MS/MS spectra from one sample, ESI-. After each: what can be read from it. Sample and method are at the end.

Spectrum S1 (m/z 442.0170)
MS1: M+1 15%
158.9247	1.00
150.0418	0.80
78.9574	0.66 O3P-
344.0409	0.47
200.0570	0.46
128.0344	0.36 C5H6NO3-
424.0041	0.29 C10H12N5O10P2- (H2O lost)
442.0149	0.20 precursor
312.9992	0.16
311.9997	0.11
What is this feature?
[M-H]- of C10H15N5O11P2; best candidate, uncertain: Guanosine diphosphate, Nc1nc(=O)c2ncn(C3OC(COP(=O)(O)OP(=O)(O)O)C(O)C3O)c2[nH]1. Class: Purine nucleotides. Elutes at 117 s. Energy setting: 30.
Possible structures for C10H15N5O11P2 [M-H]- (probability): 0.59 Guanosine diphosphate, Nc1nc(=O)c2ncn(C3OC(COP(=O)(O)OP(=O)(O)O)C(O)C3O)c2[nH]1; 0.05 N=C1c2ncn(C3OC(COP(=O)(O)OP(=O)(O)O)C(O)C3O)c2NC2ON12; 0.03 Nc1[nH]c(=O)nc2c1ncn2C1OC(COP(=O)(O)OP(=O)(O)O)C(O)C1O; 0.33 not listed

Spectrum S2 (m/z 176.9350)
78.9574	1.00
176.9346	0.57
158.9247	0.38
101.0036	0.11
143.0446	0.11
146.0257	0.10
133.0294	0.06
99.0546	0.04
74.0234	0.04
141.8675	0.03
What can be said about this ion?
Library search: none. No formula scored well. Mass differences fit H3PO4 to 78.9574. Elutes at 83 s. Energy setting: 30.

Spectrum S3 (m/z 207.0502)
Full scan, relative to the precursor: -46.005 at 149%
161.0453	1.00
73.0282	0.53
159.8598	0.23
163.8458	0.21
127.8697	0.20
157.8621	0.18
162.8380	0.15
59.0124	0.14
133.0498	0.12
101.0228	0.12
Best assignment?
Best ion formula, uncertain: C7H11O7-. A better scan would help confirm this. Elutes at 95 s. Energy setting: 30.

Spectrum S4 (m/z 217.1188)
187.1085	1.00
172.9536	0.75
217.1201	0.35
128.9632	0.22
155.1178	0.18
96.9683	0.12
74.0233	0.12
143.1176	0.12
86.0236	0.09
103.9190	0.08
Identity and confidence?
Best ion formula, uncertain: C9H17N2O4-. A better scan would help confirm this. Elutes at 131 s. Energy setting: 30.

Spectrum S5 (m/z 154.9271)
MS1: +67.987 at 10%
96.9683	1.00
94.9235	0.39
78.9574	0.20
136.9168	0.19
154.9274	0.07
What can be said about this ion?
Likely inorganic or metal-containing ion. Elutes at 69 s. Energy setting: 30.

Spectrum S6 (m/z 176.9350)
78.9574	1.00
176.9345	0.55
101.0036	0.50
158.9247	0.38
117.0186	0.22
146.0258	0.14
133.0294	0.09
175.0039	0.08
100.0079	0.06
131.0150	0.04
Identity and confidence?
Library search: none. No formula scored well. Mass differences fit H3PO4 to 78.9574. Elutes at 131 s. Energy setting: 30.

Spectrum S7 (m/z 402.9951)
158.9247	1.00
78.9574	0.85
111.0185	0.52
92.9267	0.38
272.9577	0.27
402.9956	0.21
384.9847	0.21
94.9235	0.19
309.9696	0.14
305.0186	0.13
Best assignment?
Likely Uridine 5'-diphosphate, O=c1ccn(C2OC(COP(=O)(O)OP(=O)(O)O)C(O)C2O)c(=O)[nH]1 (C9H14N2O12P2, [M-H]-). Some main peaks are unassigned, so the spectrum may be mixed. Elutes at 77 s. Energy setting: 30.

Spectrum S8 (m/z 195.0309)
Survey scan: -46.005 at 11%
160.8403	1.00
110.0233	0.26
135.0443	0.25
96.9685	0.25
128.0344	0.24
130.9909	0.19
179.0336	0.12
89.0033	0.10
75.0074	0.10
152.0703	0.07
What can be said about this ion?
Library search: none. No formula scored well. Elutes at 131 s. Energy setting: 30.

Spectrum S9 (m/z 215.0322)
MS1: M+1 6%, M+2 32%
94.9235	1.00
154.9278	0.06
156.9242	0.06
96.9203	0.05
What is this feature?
Likely inorganic or metal-containing ion. Elutes at 83 s. Energy setting: 30.

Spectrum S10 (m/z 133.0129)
107.0349	1.00
115.0026	0.73 C4H3O4- (H2O lost)
75.0074	0.70 C2H3O3- (C2H2O2 lost)
96.9683	0.57
133.0134	0.49 precursor
71.0123	0.32 C3H3O2- (CH2O3 lost)
Identity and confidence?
C4H5O5-; most likely C4H6O5 as [M-H]-. No structure assigned. Elutes at 96 s. Energy setting: 30.
Possible structures for C4H6O5 [M-H]- (probability): 0.28 Malic acid, O=C(O)CC(O)C(=O)O; 0.07 2,3-dihydroxy-4-oxobutanoic acid, O=CC(O)C(O)C(=O)O; 0.06 2,4,4-trihydroxybut-3-enoic acid, O=C(O)C(O)C=C(O)O; 0.04 4,4-dihydroxy-3-oxobutanoic acid, O=C(O)CC(=O)C(O)O; 0.04 2,3,4-trihydroxybut-3-enoic acid, O=C(O)C(O)C(O)=CO; 0.51 not listed

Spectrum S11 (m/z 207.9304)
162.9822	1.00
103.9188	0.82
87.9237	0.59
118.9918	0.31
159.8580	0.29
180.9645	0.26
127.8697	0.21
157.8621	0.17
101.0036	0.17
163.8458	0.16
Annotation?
Likely inorganic or metal-containing ion. A better scan would help confirm this. Elutes at 59 s. Energy setting: 30.

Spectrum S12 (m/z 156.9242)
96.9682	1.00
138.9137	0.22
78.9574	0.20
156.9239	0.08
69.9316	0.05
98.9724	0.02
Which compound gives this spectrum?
Likely inorganic or metal-containing ion. Elutes at 84 s. Energy setting: 30.

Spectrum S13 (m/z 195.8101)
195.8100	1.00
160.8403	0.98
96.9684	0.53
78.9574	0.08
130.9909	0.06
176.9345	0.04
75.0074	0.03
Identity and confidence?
Likely inorganic or metal-containing ion. Elutes at 91 s. Energy setting: 30.

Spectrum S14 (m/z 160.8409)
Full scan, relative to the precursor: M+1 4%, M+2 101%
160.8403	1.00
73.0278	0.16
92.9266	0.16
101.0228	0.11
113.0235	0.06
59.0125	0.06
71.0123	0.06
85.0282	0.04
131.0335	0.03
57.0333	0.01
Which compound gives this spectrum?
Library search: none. No formula scored well. Elutes at 92 s. Energy setting: 30.

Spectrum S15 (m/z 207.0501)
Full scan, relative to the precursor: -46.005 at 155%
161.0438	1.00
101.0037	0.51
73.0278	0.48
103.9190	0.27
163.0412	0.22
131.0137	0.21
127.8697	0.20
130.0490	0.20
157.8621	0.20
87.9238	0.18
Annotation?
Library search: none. No formula scored well. Mass differences fit CH2O2 to 161.0438. Elutes at 120 s. Energy setting: 30.

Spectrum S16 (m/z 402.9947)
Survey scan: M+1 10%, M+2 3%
158.9248	1.00
78.9575	0.67 O3P- metaphosphate
111.0186	0.62 C4H3N2O2-
272.9574	0.26 C8H5NO6P2-•
384.9848	0.25
402.9965	0.18
305.0197	0.10
96.9683	0.06 H2O4P- dihydrogen phosphate
290.9678	0.05
323.0300	0.04
What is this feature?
C9H14N2O12P2, seen as [M-H]-; assigned to Uridine 5'-diphosphate, O=c1ccn(C2OC(COP(=O)(O)OP(=O)(O)O)C(O)C2O)c(=O)[nH]1. Elutes at 126 s. Energy setting: 30.
Possible structures for C9H14N2O12P2 [M-H]- (probability): 0.90 Uridine 5'-diphosphate, O=c1ccn(C2OC(COP(=O)(O)OP(=O)(O)O)C(O)C2O)c(=O)[nH]1; 0.10 not listed

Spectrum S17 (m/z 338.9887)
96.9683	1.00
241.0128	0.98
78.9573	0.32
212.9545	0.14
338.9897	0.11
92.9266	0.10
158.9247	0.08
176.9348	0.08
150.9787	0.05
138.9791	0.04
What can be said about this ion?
Best ion formula, uncertain: C6H13O12P2-. This ion alone may not settle the call. Elutes at 87 s. Energy setting: 30.

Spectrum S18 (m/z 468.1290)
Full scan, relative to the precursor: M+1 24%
306.0785	1.00 C15H16NO4S-
272.0870	0.50 C10H14N3O6-
143.0447	0.40 C5H7N2O3-
254.0774	0.39 C12H14O6-•
128.0343	0.37 C5H6NO3-
160.0062	0.24 C5H6NO3S-
210.0893	0.15 C6H16N3O3S-
378.0940	0.13 C13H20N3O8S- (C3H6O3 lost)
179.0449	0.12 C8H7N2O3-
288.0663	0.11
What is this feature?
C16H26N3O11S-; most likely C16H27N3O11S as [M-H]-. No structure assigned. Elutes at 120 s. Energy setting: 30.

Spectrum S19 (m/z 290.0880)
128.0342	1.00 C5H6NO3-
200.0567	0.54
111.0073	0.35 C5H3O3-
155.0445	0.12
96.0071	0.10
168.0294	0.09 C7H6NO4-
170.0457	0.07
132.0294	0.07 C4H6NO4-
115.0029	0.06 C4H3O4-
103.9190	0.06
Annotation?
C11H16NO8-; most likely C11H17NO8 as [M-H]-. No structure assigned. Elutes at 109 s. Energy setting: 30.
Possible structures for C11H17NO8 [M-H]- (probability): 0.05 N-Fructosyl pyroglutamate, O=C(O)C1CCC(=O)N1CC1(O)OC(CO)C(O)C1O; 0.05 O=CC(O)C(O)C(O)C(O)COC(=O)C1CCC(=O)N1; 0.90 not listed

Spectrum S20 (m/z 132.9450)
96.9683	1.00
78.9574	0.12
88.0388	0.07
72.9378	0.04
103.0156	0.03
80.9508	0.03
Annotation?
Likely inorganic or metal-containing ion. Elutes at 73 s. Energy setting: 30.

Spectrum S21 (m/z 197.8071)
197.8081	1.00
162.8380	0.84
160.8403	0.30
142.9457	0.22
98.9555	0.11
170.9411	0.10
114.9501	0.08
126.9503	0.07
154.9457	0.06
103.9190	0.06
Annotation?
Likely inorganic or metal-containing ion. Elutes at 56 s. Energy setting: 30.

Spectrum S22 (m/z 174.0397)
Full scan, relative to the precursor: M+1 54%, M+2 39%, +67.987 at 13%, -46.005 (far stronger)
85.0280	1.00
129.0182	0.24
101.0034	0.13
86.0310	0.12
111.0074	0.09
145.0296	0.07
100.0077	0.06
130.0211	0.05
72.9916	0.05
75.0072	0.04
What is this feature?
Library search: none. No formula scored well. Mass differences fit CH3NO to 129.0182. Elutes at 118 s. Energy setting: 30.

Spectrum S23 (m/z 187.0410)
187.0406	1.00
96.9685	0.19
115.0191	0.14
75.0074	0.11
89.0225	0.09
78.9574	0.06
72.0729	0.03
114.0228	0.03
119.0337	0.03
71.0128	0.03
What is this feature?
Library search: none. No formula scored well. Elutes at 111 s. Energy setting: 30.

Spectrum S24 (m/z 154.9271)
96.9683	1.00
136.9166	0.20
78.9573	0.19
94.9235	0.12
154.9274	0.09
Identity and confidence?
Likely inorganic or metal-containing ion. Elutes at 91 s. Energy setting: 30.

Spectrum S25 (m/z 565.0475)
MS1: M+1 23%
323.0300	1.00 C14H12O7P-
78.9572	0.32
350.0376	0.31 C8H18NO10P2-
384.9878	0.22
96.9681	0.21 H2O4P-
241.0123	0.17
211.0021	0.12
272.9578	0.10
70.0048	0.09
328.0607	0.08
What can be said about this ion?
Likely Uridine diphosphate glucose, O=c1nc(O)ccn1C1OC(COP(=O)(O)OP(=O)(O)OC2OC(CO)C(O)C(O)C2O)C(O)C1O or a close isomer (C15H24N2O17P2, [M-H]-). Class: Pyrimidine nucleotides. Elutes at 106 s. Energy setting: 30.
Possible structures for C15H24N2O17P2 [M-H]- (probability): 0.86 Uridine diphosphate glucose, O=c1nc(O)ccn1C1OC(COP(=O)(O)OP(=O)(O)OC2OC(CO)C(O)C(O)C2O)C(O)C1O; 0.14 not listed

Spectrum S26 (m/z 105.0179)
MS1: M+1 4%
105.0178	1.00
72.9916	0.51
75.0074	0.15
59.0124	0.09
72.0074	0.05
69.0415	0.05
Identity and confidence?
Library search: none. No formula scored well. Mass differences fit CH2O to 75.0074, CH4O to 72.9916, CH2O2 to 59.0124. Elutes at 90 s. Energy setting: 30.

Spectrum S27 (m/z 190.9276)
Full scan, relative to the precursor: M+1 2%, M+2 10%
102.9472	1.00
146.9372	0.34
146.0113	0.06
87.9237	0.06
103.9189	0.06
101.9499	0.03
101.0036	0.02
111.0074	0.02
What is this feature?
Likely inorganic or metal-containing ion. Elutes at 57 s. Energy setting: 30.

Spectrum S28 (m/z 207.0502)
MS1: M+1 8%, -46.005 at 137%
161.0436	1.00 C6H9O5- (CH2O2 lost)
94.9237	0.46
73.0278	0.38
147.0285	0.26 C5H7O5- (C2H4O2 lost)
101.0238	0.14 C4H5O3-
89.0233	0.13 C3H5O3-
59.0124	0.10 C2H3O2-
133.0498	0.09 C5H9O4- (C2H2O3 lost)
87.9238	0.09
134.1630	0.09
What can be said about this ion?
Best ion formula, uncertain: C7H11O7-. Elutes at 106 s. Energy setting: 30.

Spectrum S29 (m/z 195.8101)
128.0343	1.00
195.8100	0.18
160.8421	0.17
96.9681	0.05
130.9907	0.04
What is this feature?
Likely inorganic or metal-containing ion. The spectrum may be mixed. Elutes at 122 s. Energy setting: 30.

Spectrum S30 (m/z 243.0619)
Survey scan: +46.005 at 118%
127.0493	1.00 C5H7N2O2-
128.0343	0.41 C5H6NO3-
243.0630	0.38 precursor
115.0027	0.33 C4H3O4-
199.0729	0.24
71.0123	0.18 C3H3O2-
174.9556	0.10
226.1185	0.09
155.0812	0.08 C7H11N2O2- (C2O4 lost)
146.9592	0.07
Which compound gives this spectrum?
Best ion formula, uncertain: C9H11N2O6-. This ion alone may not settle the call. Elutes at 109 s. Energy setting: 30.

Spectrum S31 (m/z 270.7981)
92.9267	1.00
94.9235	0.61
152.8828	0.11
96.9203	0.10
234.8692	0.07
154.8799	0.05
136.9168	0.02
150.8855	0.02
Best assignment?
Likely inorganic or metal-containing ion. Elutes at 81 s. Energy setting: 30.

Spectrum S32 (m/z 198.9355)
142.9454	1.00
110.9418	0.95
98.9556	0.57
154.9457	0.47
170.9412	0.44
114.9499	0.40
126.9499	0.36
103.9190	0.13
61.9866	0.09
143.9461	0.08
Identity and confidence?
Likely inorganic or metal-containing ion. Elutes at 59 s. Energy setting: 30.

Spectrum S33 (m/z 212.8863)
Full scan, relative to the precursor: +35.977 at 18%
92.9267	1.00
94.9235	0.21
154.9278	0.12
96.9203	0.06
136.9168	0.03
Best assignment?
Likely inorganic or metal-containing ion. Elutes at 84 s. Energy setting: 30.

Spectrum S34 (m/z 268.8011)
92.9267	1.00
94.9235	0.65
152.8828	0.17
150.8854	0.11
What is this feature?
Likely inorganic or metal-containing ion. Elutes at 80 s. Energy setting: 30.

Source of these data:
Sample origin: Homo sapiens
Mass spectrometer: Agilent 6545 QTOF
Study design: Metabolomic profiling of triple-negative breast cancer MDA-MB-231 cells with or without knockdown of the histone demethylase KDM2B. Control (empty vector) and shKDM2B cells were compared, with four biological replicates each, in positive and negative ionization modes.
Run details: extract: 80% methanol; material: breast cancer cells; genotype: KDM2B knockdown (shKDM2B); strain: MDA-MB-231; chromatography: Reversed phase; Agilent InfityLab Poroshell 120 SB-C18 (100 x 2.1mm, 2.7um)
Study: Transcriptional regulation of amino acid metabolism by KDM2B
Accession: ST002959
